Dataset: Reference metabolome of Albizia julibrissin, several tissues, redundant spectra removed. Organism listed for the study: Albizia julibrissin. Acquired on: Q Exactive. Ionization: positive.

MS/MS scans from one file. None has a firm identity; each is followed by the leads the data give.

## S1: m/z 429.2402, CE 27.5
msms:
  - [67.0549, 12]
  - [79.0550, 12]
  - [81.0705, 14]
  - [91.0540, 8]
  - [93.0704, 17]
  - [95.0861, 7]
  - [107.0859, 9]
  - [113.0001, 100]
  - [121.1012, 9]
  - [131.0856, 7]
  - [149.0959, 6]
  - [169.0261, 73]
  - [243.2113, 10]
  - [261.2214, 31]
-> Candidate ion formulas, none certain: C22H38O6P+ (79% of fragment height). If right, neutral C22H37O6P, [M+H]+. If C22H38O6P+: fragment formulas: 261.2214 C18H29O+, 243.2113 C18H27+, 169.0261 C4H10O5P+, 149.0959 C10H13O+, 131.0856 C10H11+, 121.1012 C9H13+, 113.0001 CH6O4P+, 107.0859 C8H11+, 95.0861 C7H11+, 93.0704 C7H9+, 91.0540 C7H7+, 81.0705 C6H9+, 79.0550 C6H7+, 67.0549 C5H7+. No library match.

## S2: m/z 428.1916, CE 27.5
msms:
  - [72.0816, 13, "C4H10N+"]
  - [84.0815, 2]
  - [85.0290, 4, "C4H5O2+"]
  - [89.0393, 3]
  - [105.0342, 3]
  - [117.0338, 12, "C8H5O+"]
  - [145.0285, 45, "C9H5O2+"]
  - [146.0323, 3]
  - [149.0599, 5, "C9H9O2+"]
  - [177.0547, 100, "C10H9O3+"]
  - [178.0582, 6]
  - [266.1388, 20, "C14H20NO4+"]
-> C20H30NO9+; most likely C20H29NO9 as [M+H]+. No structure assigned. (p = 0.85)

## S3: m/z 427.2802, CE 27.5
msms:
  - [69.0707, 7, "C5H9+"]
  - [86.0970, 100, "C5H12N+"]
  - [186.1488, 83, "C10H20NO2+"]
  - [214.1437, 31, "C11H20NO3+"]
  - [314.1959, 10, "C16H28NO5+"]
  - [399.2853, 5, "C21H39N2O5+ (loss of CO)"]
-> C22H39N2O6+; most likely C22H38N2O6 as [M+H]+. No structure assigned. Class: Peptidomimetics. (p = 0.84).
Chance of each structure for C22H38N2O6 [M+H]+: Angolide, CCC(C)C1N=C(O)C(C(C)C)OC(=O)C(C(C)CC)N=C(O)C(C(C)C)OC1=O: 0.43; CC(C)C1OC(=O)C(C(C)C)N(C)C(=O)C(C(C)C)OC(=O)C(C(C)C)N(C)C1=O: 0.16; other: 0.41

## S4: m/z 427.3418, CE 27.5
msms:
  - [55.0551, 64, "C4H7+"]
  - [57.0707, 66, "C4H9+"]
  - [67.0551, 45, "C5H7+"]
  - [69.0707, 79, "C5H9+"]
  - [71.0863, 41, "C5H11+"]
  - [81.0706, 83, "C6H9+"]
  - [83.0862, 58, "C6H11+"]
  - [93.0703, 38, "C7H9+"]
  - [95.0861, 76, "C7H11+"]
  - [109.1014, 35, "C8H13+"]
  - [121.1015, 41, "C9H13+"]
  - [335.2943, 38, "C22H39O2+ (loss of C3H8O3)"]
  - [371.3152, 42, "C22H43O4+ (loss of C3H4O)"]
  - [427.3431, 100, "C25H47O5+ (precursor)"]
-> Tentative composition C25H47O5+.

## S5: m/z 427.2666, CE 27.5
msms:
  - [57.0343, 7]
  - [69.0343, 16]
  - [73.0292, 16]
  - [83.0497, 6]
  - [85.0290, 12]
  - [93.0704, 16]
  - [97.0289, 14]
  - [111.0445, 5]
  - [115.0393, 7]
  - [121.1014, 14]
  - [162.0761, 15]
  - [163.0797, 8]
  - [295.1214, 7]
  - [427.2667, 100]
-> Fragments with one fitting formula: 162.0761 C6H12NO4+, 121.1014 C9H13+, 115.0393 C5H7O3+, 111.0445 C6H7O2+, 97.0289 C5H5O2+, 93.0704 C7H9+. Formula: undetermined. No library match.

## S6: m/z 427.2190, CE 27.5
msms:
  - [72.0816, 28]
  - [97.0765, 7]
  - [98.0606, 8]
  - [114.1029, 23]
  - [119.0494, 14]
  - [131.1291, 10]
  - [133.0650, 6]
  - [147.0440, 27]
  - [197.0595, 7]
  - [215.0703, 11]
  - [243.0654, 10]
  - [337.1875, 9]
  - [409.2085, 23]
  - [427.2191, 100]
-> Mass differences fit H2O to 409.2085. Fragments with one fitting formula: 131.1291 C5H15N4+, 114.1029 C5H12N3+, 98.0606 C5H8NO+, 97.0765 C5H9N2+. Formula: undetermined. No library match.

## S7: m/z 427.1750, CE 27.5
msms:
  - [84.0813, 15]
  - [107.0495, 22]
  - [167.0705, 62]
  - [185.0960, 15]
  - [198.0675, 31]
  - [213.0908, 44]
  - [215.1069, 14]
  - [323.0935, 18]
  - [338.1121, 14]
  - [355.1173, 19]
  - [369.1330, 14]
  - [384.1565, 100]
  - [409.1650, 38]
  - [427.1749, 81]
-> Mass differences fit H2O to 409.1650. Fragments with one fitting formula: 167.0705 C9H11O3+, 107.0495 C7H7O+, 84.0813 C5H10N+. Commonly read as 84.0813 (lysine or pipecolate immonium), though other structures fit. Formula: undetermined. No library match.

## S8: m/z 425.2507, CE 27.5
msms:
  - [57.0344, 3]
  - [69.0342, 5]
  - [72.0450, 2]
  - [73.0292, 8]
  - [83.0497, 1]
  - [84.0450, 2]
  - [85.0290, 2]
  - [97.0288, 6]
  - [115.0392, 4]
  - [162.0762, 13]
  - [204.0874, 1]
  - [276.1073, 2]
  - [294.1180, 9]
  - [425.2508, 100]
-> Fragments with one fitting formula: 162.0762 C6H12NO4+, 115.0392 C5H7O3+, 97.0288 C5H5O2+, 85.0290 C4H5O2+, 84.0450 C4H6NO+, 83.0497 C5H7O+. Formula: undetermined. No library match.

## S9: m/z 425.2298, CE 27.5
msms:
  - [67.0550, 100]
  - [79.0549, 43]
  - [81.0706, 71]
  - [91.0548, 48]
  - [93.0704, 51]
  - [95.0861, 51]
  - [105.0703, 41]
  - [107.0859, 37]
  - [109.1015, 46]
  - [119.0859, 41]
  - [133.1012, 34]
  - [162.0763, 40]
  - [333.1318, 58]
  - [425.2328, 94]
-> Fragments with one fitting formula: 162.0763 C6H12NO4+, 133.1012 C10H13+, 119.0859 C9H11+, 109.1015 C8H13+, 107.0859 C8H11+, 105.0703 C8H9+, 95.0861 C7H11+, 93.0704 C7H9+, 91.0548 C7H7+. Commonly read as 91.0548 (benzyl or tropylium), though other structures fit. Formula: undetermined. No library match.

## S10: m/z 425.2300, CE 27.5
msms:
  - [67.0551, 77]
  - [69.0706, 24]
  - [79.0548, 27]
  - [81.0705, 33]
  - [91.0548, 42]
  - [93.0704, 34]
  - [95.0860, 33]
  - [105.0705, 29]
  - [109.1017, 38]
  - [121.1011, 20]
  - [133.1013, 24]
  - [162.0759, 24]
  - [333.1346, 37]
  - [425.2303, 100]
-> Fragments with one fitting formula: 162.0759 C6H12NO4+, 133.1013 C10H13+, 121.1011 C9H13+, 109.1017 C8H13+, 105.0705 C8H9+, 95.0860 C7H11+, 93.0704 C7H9+, 91.0548 C7H7+, 79.0548 C6H7+. Commonly read as 91.0548 (benzyl or tropylium), though other structures fit. Formula: undetermined. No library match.

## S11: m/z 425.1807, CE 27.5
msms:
  - [67.0551, 19, "C5H7+"]
  - [79.0550, 23, "C6H7+"]
  - [81.0706, 20, "C6H9+"]
  - [91.0548, 33, "C7H7+"]
  - [97.0290, 16, "C5H5O2+"]
  - [105.0703, 18, "C8H9+"]
  - [147.0441, 17, "C9H7O2+"]
  - [162.0762, 22]
  - [175.0393, 15, "C10H7O3+"]
  - [207.0651, 21, "C11H11O4+"]
  - [287.1280, 18, "C17H19O4+"]
  - [315.1227, 33, "C18H19O5+"]
  - [333.1333, 100, "C18H21O6+ (loss of C3H8O3)"]
  - [425.1805, 40, "C21H29O9+ (precursor)"]
-> C21H29O9+; most likely C21H28O9 as [M+H]+. No structure assigned. (p = 0.80)

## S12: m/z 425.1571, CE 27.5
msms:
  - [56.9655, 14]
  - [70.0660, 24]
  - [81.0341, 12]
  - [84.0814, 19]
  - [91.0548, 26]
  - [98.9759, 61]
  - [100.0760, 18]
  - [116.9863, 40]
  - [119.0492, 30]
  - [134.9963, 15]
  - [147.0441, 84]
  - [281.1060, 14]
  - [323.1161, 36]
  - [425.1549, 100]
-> Fragments with one fitting formula: 100.0760 C5H10NO+, 91.0548 C7H7+. Commonly read as 91.0548 (benzyl or tropylium), though other structures fit. Formula: undetermined. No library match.

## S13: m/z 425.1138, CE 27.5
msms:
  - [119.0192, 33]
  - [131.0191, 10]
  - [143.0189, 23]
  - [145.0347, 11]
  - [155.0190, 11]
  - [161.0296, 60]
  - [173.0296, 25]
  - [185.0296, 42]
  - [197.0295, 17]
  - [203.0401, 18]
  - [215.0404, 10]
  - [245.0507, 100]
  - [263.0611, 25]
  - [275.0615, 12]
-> Mass differences fit C6H10O5 to 263.0611, C6H12O6 to 245.0507. Candidate ion formulas, none certain: C20H22N2NaO5S+ (93% of fragment height). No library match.

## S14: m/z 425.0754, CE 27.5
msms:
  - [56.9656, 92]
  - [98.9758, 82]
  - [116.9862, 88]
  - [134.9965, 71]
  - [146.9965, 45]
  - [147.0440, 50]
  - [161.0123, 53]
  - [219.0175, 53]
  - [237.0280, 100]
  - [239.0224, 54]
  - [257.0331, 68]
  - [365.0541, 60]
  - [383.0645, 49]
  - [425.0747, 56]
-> Reads as calcium adduct ion (CaC17H21O10+). (p = 0.85)

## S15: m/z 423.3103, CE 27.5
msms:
  - [67.0550, 20, "C5H7+"]
  - [69.0708, 9, "C5H9+"]
  - [81.0706, 19, "C6H9+"]
  - [93.0705, 12, "C7H9+"]
  - [95.0861, 17, "C7H11+"]
  - [107.0858, 14, "C8H11+"]
  - [109.0652, 22, "C7H9O+"]
  - [109.1017, 14, "C8H13+"]
  - [119.0856, 10, "C9H11+"]
  - [123.0806, 37, "C8H11O+"]
  - [135.0810, 8, "C9H11O+"]
  - [179.1431, 98, "C12H19O+"]
  - [331.2632, 50, "C22H35O2+ (loss of C3H8O3)"]
  - [423.3113, 100, "C25H43O5+ (precursor)"]
-> C25H43O5+; most likely C25H42O5 as [M+H]+. No structure assigned. (p = 0.83).
Chance of each structure for C25H42O5 [M+H]+: CCCCCc1oc(C=CCCCCCCCCC(=O)OCC(O)CO)c(C)c1C (in silico): 0.16; other: 0.84

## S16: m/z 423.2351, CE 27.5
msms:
  - [55.0550, 2, "C4H7+"]
  - [67.0549, 1, "C5H7+"]
  - [69.0343, 2, "C4H5O+"]
  - [70.9784, 1]
  - [79.0549, 1, "C6H7+"]
  - [83.0498, 5, "C5H7O+"]
  - [85.0289, 1, "C4H5O2+"]
  - [91.0549, 2, "C7H7+"]
  - [93.0704, 4, "C7H9+"]
  - [95.0494, 1, "C6H7O+"]
  - [105.0703, 1, "C8H9+"]
  - [111.0443, 4, "C6H7O2+"]
  - [121.1016, 2, "C9H13+"]
  - [423.2356, 100, "C21H36NaO7+ (precursor)"]
-> Tentative composition C21H36NaO7+. (p = 0.51)

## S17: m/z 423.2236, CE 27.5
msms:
  - [72.0816, 6, "C4H10N+"]
  - [85.0291, 4]
  - [114.1029, 19, "C5H12N3+"]
  - [115.0868, 7, "C5H11N2O+"]
  - [119.0494, 11, "C8H7O+"]
  - [147.0441, 100, "C9H7O2+"]
  - [217.1335, 8, "C13H17N2O+"]
  - [218.1175, 8, "C13H16NO2+"]
  - [235.1442, 5, "C13H19N2O2+"]
  - [260.1394, 13, "C14H18N3O2+"]
  - [277.1660, 24, "C14H21N4O2+"]
  - [343.1758, 5, "C18H23N4O3+ (loss of C2H8O3)"]
  - [344.1584, 3]
  - [423.2236, 64, "C20H31N4O6+ (precursor)"]
-> C20H31N4O6+; most likely C20H30N4O6 as [M+H]+. No structure assigned. Class: Cinnamic acids and derivatives. (p = 0.90)

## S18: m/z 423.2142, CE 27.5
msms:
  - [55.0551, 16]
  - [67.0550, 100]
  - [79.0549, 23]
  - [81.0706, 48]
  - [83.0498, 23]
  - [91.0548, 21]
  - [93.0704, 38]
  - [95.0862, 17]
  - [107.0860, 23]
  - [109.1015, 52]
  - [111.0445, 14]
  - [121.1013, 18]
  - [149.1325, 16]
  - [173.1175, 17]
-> Fragments with one fitting formula: 173.1175 C9H17O3+, 149.1325 C11H17+, 121.1013 C9H13+, 111.0445 C6H7O2+, 109.1015 C8H13+, 107.0860 C8H11+, 93.0704 C7H9+, 91.0548 C7H7+. Commonly read as 91.0548 (benzyl or tropylium), though other structures fit. Formula: undetermined. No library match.

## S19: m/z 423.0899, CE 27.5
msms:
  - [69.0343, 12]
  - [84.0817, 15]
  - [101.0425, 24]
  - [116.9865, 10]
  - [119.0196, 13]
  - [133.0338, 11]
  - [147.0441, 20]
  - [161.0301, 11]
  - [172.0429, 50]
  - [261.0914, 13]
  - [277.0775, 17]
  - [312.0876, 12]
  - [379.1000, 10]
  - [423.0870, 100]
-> Mass differences fit CO2 to 379.1000. Formula: undetermined. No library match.

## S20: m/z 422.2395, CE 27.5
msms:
  - [81.0706, 2]
  - [136.0618, 100, "C5H6N5+"]
  - [330.1924, 10, "C17H24N5O2+ (loss of C3H8O3)"]
  - [404.2289, 7, "C20H30N5O4+ (loss of H2O)"]
  - [422.2398, 30, "C20H32N5O5+ (precursor)"]
-> C20H32N5O5+; most likely C20H31N5O5 as [M+H]+. No structure assigned. Class: Purine nucleosides. (p = 0.80).
Chance of each structure for C20H31N5O5 [M+H]+: CCCCCCCCCC(=O)OCC1OC(n2cnc3c(N)ncnc32)C(O)C1O: 0.47; CCCCCCCCCC(=O)OC1C(CO)OC(n2cnc3c(N)ncnc32)C1O: 0.14; other: 0.39

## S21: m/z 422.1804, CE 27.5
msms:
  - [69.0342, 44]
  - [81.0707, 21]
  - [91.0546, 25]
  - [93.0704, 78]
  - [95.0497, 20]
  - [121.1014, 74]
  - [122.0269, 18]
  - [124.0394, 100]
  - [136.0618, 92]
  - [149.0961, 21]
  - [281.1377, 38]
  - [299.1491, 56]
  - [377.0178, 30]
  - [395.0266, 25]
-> Fragments with one fitting formula: 149.0961 C10H13O+, 136.0618 C5H6N5+, 124.0394 C6H6NO2+, 121.1014 C9H13+, 95.0497 C6H7O+, 93.0704 C7H9+, 91.0546 C7H7+. Commonly read as 136.0618 (protonated adenine), 91.0546 (benzyl or tropylium), though other structures fit. Formula: undetermined. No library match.

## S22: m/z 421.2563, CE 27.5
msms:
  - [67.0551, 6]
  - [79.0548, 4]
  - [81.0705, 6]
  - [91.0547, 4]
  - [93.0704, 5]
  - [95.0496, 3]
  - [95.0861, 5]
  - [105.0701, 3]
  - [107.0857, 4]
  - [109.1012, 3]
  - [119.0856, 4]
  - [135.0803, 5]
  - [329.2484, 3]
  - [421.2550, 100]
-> Fragments with one fitting formula: 135.0803 C9H11O+, 119.0856 C9H11+, 109.1012 C8H13+, 107.0857 C8H11+, 105.0701 C8H9+, 95.0861 C7H11+, 95.0496 C6H7O+, 93.0704 C7H9+, 91.0547 C7H7+, 79.0548 C6H7+. Commonly read as 91.0547 (benzyl or tropylium), though other structures fit. Formula: undetermined. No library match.

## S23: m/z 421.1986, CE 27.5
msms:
  - [55.0551, 46, "C4H7+"]
  - [67.0550, 99, "C5H7+"]
  - [79.0549, 69, "C6H7+"]
  - [81.0706, 72, "C6H9+"]
  - [91.0548, 76, "C7H7+"]
  - [93.0704, 72, "C7H9+"]
  - [95.0496, 77, "C6H7O+"]
  - [95.0860, 53, "C7H11+"]
  - [105.0702, 63, "C8H9+"]
  - [109.1015, 46, "C8H13+"]
  - [119.0858, 44, "C9H11+"]
  - [329.2114, 93, "C21H29O3+ (loss of H5KO3)"]
  - [403.2475, 49]
  - [421.1984, 100, "C21H34KO6+ (precursor)"]
-> Tentative composition C21H34KO6+. (p = 0.68)

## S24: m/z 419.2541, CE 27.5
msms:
  - [88.0399, 9, "C3H6NO2+"]
  - [118.0656, 9, "C8H8N+"]
  - [130.0501, 35, "C5H8NO3+"]
  - [146.0965, 8, "C10H12N+"]
  - [167.0704, 11, "C9H11O3+"]
  - [181.0497, 11, "C9H9O4+"]
  - [209.0810, 10, "C11H13O4+"]
  - [244.2059, 9, "C17H26N+"]
  - [272.2009, 85, "C18H26NO+"]
  - [290.2115, 100, "C18H28NO2+"]
  - [316.2271, 17, "C20H30NO2+"]
  - [342.2062, 16, "C21H28NO3+ (loss of C2H7NO2)"]
  - [360.2165, 14, "C21H30NO4+ (loss of C2H5NO)"]
  - [419.2536, 40, "C23H35N2O5+ (precursor)"]
-> Tentative composition C23H35N2O5+. (p = 0.63)

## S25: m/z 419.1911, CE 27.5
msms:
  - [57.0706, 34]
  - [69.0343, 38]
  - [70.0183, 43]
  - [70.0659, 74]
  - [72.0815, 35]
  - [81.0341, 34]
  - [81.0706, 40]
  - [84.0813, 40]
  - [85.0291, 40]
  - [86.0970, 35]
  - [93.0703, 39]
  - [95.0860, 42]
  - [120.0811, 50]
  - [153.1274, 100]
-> Mass differences fit C12H20O10 to 95.0860. Fragments with one fitting formula: 153.1274 C10H17O+, 120.0811 C8H10N+, 95.0860 C7H11+, 93.0703 C7H9+, 86.0970 C5H12N+, 84.0813 C5H10N+. Commonly read as 120.0811 (phenylalanine immonium), 86.0970 (leucine or isoleucine immonium), 84.0813 (lysine or pipecolate immonium), though other structures fit. Formula: undetermined. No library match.

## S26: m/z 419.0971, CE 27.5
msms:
  - [137.0235, 4]
  - [213.0539, 2]
  - [287.0549, 100, "C15H11O6+"]
  - [288.0589, 2]
-> Tentative composition C20H19O10+. (p = 0.83)

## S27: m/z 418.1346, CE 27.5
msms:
  - [69.0343, 8, "C4H5O+"]
  - [84.0813, 8, "C5H10N+"]
  - [85.0291, 9, "C4H5O2+"]
  - [106.0655, 26, "C7H8N+"]
  - [108.0812, 100, "C7H10N+"]
  - [124.0759, 26, "C7H10NO+"]
  - [134.0602, 16, "C8H8NO+"]
  - [136.0757, 19, "C8H10NO+"]
  - [152.0706, 85, "C8H10NO2+"]
  - [170.0813, 28, "C8H12NO3+"]
  - [356.1331, 9, "C16H22NO8+ (loss of CH2O3)"]
  - [374.1447, 13, "C16H24NO9+ (loss of CO2)"]
  - [400.1246, 12, "C17H22NO10+ (loss of H2O)"]
  - [418.1342, 41, "C17H24NO11+ (precursor)"]
-> [M+H]+ of C17H23NO11; probably Cc1ncc(COC2OC(COC(=O)CC(=O)O)C(O)C(O)C2O)c(CO)c1O or a near isomer. Class: Pyridines and derivatives. (p = 0.73).
Chance of each structure for C17H23NO11 [M+H]+: Cc1ncc(COC2OC(COC(=O)CC(=O)O)C(O)C(O)C2O)c(CO)c1O: 0.73; other: 0.27

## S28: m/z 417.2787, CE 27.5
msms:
  - [67.0551, 72, "C5H7+"]
  - [81.0705, 93, "C6H9+"]
  - [93.0705, 61, "C7H9+"]
  - [95.0860, 93, "C7H11+"]
  - [98.9848, 58]
  - [105.0703, 88, "C8H9+"]
  - [107.0859, 66, "C8H11+"]
  - [109.0651, 77, "C7H9O+"]
  - [119.0857, 80, "C9H11+"]
  - [121.1014, 81, "C9H13+"]
  - [133.1012, 94, "C10H13+"]
  - [155.0106, 70]
  - [157.1013, 57, "C12H13+"]
  - [417.2780, 100, "C29H37O2+ (precursor)"]
-> Tentative composition C29H37O2+. (p = 0.77)

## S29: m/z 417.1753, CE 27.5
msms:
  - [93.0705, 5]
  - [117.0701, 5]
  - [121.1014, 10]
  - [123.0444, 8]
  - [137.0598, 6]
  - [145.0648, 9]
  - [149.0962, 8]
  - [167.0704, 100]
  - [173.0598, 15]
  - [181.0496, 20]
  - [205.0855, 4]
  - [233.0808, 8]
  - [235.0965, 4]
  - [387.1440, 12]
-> Fragments with one fitting formula: 167.0704 C9H11O3+, 149.0962 C10H13O+, 137.0598 C8H9O2+, 123.0444 C7H7O2+, 121.1014 C9H13+, 117.0701 C9H9+. Formula: undetermined. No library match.
